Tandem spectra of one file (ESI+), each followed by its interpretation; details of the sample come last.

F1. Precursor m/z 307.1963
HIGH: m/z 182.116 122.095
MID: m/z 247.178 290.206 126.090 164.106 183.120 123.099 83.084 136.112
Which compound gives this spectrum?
Losses from the precursor: C2H4O2 to 247.178. Small ions: 83.084 C6H11+. Formula: undetermined. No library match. Retention time: 4.3 min.

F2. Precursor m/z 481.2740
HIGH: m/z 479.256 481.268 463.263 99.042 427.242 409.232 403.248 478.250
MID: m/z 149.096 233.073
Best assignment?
Losses from the precursor: H2O to 463.263, 3 H2O to 427.242. Formula: undetermined. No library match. Retention time: 4.3 min.

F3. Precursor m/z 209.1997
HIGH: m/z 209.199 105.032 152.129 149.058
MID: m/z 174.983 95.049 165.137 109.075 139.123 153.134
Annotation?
Composition C13H25N2+; not identified further. This scan alone may not settle the call. Much of the strong signal is not assigned to this ion. Retention time: 4.4 min.

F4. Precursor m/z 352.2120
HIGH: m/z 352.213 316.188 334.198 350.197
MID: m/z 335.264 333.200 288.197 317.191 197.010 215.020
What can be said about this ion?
Best ion formula, uncertain: C17H31NNaO5+. This ion alone may not settle the call. (p = 0.59). Retention time: 4.4 min.
Peak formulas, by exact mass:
- m/z 288.197 C16H27NNaO2+ loss of CH2O2 + H2O
- m/z 334.198 C17H29NNaO4+ loss of H2O
- m/z 352.213 precursor

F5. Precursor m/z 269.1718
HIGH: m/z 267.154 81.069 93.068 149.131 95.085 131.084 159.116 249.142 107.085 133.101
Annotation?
Best ion formula, uncertain: C15H25O4+. This scan alone may not settle the call. Retention time: 4.5 min.

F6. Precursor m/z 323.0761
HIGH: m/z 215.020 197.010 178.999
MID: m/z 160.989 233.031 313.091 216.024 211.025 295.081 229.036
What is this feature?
Ranked ion formulas (unconfirmed): C9H16N4O7P+, score 0.46. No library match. Retention time: 4.5 min.

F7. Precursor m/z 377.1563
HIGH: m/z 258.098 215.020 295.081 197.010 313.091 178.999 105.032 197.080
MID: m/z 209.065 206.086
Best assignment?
Ranked ion formulas (unconfirmed): C15H25N2O9+, score 0.36; C16H29N2O4S2+, score 0.14. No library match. Retention time: 4.6 min.

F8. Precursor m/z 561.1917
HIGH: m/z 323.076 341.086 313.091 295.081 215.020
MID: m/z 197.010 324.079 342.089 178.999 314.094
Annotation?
Ranked ion formulas (unconfirmed): C23H33N2O14+, score 0.35; C27H33N2O9S+, score 0.18. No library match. Retention time: 4.6 min.

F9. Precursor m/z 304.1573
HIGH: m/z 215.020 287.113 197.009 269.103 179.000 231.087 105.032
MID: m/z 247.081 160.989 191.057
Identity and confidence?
Likely calcium adduct ion: CaC16H26NO2+. (p = 0.56). Retention time: 4.6 min.

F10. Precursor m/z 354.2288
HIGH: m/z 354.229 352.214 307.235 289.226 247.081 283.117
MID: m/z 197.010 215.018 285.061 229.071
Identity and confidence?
Best ion formula, uncertain: C19H32NO5+. Retention time: 4.7 min.

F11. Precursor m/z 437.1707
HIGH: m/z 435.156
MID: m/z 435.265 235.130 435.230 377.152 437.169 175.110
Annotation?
Ranked ion formulas (unconfirmed): C24H25N2O6+, score 0.10. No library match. Retention time: 4.7 min.

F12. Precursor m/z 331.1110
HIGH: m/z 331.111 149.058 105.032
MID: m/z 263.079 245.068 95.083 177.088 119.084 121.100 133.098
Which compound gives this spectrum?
Ranked ion formulas (unconfirmed): C11H20N2NaO8+, score 0.18. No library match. Retention time: 4.8 min.

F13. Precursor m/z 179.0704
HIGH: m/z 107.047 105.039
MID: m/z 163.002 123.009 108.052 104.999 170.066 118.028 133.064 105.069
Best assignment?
Best ion formula, uncertain: C10H11O3+. The call may need more than this one scan. Much of the strong signal is not assigned to this ion. Retention time: 4.8 min.

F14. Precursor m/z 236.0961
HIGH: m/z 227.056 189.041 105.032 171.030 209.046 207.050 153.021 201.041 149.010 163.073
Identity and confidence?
Likely calcium adduct ion: CaC11H18NO2+. (p = 0.69). Retention time: 4.9 min.

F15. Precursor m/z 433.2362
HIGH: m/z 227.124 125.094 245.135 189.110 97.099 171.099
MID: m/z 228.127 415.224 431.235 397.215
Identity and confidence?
Losses from the precursor: H2O to 415.224, 2 H2O to 397.215. Formula: undetermined. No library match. Retention time: 4.9 min.

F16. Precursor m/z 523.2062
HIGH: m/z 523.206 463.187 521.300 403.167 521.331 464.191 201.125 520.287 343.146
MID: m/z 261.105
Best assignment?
Losses from the precursor: C2H4O2 to 463.187, C6H12O6 to 343.146. Formula: undetermined. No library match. Retention time: 5.0 min.

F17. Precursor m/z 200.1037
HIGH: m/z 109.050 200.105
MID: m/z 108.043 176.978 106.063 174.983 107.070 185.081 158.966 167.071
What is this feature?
Best ion formula, uncertain: C8H14N3O3+. This scan alone may not settle the call. (p = 0.76). Retention time: 5.1 min.
Peak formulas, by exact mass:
- m/z 107.070 C4H11O3+ loss of C4H3N3
- m/z 108.043 C6H6NO+ loss of C2H8N2O2
- m/z 200.105 precursor

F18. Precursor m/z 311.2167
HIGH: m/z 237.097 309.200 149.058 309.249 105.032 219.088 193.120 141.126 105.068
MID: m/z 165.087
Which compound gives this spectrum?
Formula: undetermined. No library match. Retention time: 5.1 min.

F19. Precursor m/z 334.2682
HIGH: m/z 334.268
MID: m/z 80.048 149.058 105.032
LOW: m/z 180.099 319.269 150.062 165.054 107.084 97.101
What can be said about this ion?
Small ions: 97.101 C7H13+. Formula: undetermined. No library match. Retention time: 5.2 min.

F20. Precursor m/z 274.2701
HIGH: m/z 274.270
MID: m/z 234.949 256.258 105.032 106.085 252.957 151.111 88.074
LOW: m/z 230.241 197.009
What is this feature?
Losses from the precursor: H2O to 256.258. Small ions: 106.085 C4H12NO2+. Formula: undetermined. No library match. Retention time: 5.3 min.

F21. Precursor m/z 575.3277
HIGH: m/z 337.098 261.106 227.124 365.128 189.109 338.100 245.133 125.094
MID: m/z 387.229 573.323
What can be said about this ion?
Ranked ion formulas (unconfirmed): C29H48N2NaO8+, score 0.20. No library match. Retention time: 5.7 min.

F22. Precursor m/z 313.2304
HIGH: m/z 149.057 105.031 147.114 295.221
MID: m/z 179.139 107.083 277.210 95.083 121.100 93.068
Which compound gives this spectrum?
Losses from the precursor: H2O to 295.221, 2 H2O to 277.210. Formula: undetermined. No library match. Retention time: 5.9 min.

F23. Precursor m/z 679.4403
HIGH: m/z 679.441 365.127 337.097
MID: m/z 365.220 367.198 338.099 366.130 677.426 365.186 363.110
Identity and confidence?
Ranked ion formulas (unconfirmed): C38H63O10+, score 0.11. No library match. Retention time: 5.9 min.

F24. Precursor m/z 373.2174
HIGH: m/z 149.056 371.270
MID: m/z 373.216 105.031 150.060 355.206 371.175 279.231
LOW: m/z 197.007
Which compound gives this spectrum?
Ranked ion formulas (unconfirmed): C18H33N2O4S+, score 0.14. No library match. Retention time: 6.2 min.

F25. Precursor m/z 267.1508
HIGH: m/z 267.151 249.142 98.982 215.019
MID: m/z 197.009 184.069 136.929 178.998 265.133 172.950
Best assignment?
Losses from the precursor: H2O to 249.142. Formula: undetermined. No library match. Retention time: 6.5 min.

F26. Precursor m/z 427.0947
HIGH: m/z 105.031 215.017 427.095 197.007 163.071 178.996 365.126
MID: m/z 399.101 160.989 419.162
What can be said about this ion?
Losses from the precursor: CO to 399.101. Ranked ion formulas (unconfirmed): C21H19N2O6S+, score 0.12. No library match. Retention time: 6.6 min.

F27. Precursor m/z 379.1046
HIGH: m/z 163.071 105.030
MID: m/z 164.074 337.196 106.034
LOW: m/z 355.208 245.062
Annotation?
Formula: undetermined. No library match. Retention time: 6.7 min.

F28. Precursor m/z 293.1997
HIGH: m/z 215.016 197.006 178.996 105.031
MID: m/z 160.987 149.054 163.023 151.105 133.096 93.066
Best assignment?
Small ions: 133.096 C5H13N2O2+. Formula: undetermined. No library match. Retention time: 6.7 min.

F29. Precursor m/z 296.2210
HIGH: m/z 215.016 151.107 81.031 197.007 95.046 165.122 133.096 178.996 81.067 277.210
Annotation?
Formula: undetermined. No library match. Retention time: 6.8 min.

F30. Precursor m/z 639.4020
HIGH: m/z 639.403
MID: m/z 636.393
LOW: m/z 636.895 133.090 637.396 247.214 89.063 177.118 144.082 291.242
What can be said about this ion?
Best ion formula, uncertain: C33H60NaO10+. This ion alone may not settle the call. Retention time: 6.9 min.

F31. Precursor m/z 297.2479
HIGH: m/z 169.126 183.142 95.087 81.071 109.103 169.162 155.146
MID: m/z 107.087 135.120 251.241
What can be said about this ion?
Losses from the precursor: CH2O2 to 251.241. Small ions: 95.087 C7H11+, 81.071 C6H9+. Formula: undetermined. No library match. Retention time: 7.0 min.

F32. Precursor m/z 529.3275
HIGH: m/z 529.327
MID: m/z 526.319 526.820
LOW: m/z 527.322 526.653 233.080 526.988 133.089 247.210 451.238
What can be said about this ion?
Composition C26H51NaO7P+; not identified further. This ion alone may not settle the call. Retention time: 7.0 min.

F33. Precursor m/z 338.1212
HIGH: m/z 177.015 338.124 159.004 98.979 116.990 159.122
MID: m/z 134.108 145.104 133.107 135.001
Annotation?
Ranked ion formulas (unconfirmed): C12H24N3O4S2+, score 0.11. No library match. Retention time: 7.7 min.

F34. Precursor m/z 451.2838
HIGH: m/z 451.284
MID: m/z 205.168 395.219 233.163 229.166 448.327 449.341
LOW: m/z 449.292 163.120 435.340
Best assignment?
Losses from the precursor: C4H8 to 395.219. Formula: undetermined. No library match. Retention time: 7.8 min.

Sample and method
Organism: Homo sapiens
Instrument: impact
Sample: clinical group: type 1 diabetes; extract: methanol-water (1:1); method: C18 reverse phase, positive ESI, Bruker Maxis Impact; material: feces
Study: SEED Grants - - Fecal
Tags: GNPS, SEED Grants, Metabolomics, Fecal
